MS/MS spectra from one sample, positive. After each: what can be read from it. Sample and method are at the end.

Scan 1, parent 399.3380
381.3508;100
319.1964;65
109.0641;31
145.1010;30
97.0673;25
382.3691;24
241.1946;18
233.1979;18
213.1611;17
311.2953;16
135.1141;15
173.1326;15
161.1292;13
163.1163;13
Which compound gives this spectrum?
Not annotated. Retention time: 5.8 min.

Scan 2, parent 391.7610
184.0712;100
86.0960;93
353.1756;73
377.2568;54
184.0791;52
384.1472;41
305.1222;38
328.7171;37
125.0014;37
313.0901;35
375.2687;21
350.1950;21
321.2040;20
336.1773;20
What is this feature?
Not annotated. Retention time: 5.9 min.

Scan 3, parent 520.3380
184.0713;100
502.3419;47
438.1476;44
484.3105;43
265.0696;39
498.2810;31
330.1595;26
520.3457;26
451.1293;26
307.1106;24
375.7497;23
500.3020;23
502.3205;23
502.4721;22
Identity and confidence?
Unassigned. Retention time: 5.8 min.

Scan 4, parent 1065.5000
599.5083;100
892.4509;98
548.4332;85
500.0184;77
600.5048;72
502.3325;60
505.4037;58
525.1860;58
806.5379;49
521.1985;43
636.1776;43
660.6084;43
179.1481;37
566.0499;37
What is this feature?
Unknown. Retention time: 5.9 min.

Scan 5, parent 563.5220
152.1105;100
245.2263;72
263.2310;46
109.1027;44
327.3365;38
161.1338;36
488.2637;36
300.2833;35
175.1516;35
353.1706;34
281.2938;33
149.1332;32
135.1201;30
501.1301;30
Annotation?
No annotation. Retention time: 5.8 min.

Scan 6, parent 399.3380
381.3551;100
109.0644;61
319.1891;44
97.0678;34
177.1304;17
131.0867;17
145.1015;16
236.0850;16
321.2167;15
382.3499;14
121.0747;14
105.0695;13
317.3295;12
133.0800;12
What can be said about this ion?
Not annotated. Retention time: 5.9 min.

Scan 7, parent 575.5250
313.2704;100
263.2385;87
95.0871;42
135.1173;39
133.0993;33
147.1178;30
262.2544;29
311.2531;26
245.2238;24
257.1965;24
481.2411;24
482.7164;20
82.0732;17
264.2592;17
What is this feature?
Unknown. Retention time: 5.8 min.

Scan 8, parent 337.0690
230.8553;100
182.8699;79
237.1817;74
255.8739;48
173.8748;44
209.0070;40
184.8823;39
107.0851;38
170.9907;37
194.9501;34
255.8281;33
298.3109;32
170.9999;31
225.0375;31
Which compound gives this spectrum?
Best ion formula, uncertain: C17H14NaO6+. A better scan would help confirm this. Retention time: 5.7 min.

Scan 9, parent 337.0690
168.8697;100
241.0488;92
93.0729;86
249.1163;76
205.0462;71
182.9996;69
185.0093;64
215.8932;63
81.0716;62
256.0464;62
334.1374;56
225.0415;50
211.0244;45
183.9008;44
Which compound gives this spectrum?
Best ion formula, uncertain: C17H14NaO6+. A better scan would help confirm this. Retention time: 5.7 min.

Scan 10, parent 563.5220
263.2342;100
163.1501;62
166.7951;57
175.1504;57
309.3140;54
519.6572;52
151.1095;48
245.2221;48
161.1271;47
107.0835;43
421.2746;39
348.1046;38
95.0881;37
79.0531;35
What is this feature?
Unassigned. Retention time: 5.9 min.

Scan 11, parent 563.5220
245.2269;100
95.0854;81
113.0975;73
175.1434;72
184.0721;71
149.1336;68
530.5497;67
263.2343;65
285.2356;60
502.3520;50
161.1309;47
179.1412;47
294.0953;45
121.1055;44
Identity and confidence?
Unknown. Retention time: 5.8 min.

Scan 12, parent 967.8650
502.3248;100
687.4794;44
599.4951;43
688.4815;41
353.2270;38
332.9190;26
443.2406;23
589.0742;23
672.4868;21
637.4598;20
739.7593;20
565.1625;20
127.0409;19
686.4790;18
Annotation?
No annotation. Retention time: 5.8 min.

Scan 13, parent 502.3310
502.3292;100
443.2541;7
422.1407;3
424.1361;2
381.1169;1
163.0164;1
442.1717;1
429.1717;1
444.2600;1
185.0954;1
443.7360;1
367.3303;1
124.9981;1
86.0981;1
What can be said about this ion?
Best ion formula, uncertain: C26H49NO6P+. Retention time: 5.8 min.

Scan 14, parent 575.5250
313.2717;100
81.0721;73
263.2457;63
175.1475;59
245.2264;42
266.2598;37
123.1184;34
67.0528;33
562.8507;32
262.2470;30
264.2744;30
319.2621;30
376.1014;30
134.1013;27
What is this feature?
Not annotated. Retention time: 5.8 min.

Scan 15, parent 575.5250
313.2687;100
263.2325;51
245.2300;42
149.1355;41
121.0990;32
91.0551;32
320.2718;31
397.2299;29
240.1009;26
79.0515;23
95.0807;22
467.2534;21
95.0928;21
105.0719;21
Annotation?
Unassigned. Retention time: 5.8 min.

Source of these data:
Organism listed for the study: Lecanicillium psalliotae
Mass spectrometer: Xevo TQ MS
Strain: H35
Title: L psaliote H35 pure compared on three substrates
Accession: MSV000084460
